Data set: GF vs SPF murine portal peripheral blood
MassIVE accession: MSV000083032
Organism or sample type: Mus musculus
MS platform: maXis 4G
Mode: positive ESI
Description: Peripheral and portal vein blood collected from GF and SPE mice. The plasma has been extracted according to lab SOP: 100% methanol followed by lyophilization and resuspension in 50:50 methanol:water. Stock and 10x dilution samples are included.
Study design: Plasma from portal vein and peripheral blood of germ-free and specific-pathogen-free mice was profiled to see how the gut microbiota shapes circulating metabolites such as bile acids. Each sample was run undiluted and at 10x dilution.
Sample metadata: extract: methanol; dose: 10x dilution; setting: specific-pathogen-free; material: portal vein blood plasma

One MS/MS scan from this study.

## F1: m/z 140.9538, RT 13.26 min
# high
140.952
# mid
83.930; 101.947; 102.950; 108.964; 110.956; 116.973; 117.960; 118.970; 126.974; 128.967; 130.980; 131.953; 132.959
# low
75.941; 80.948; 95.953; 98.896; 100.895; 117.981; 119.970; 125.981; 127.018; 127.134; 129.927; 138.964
Reads as inorganic or metal-containing ion. Estimated probability 0.65.
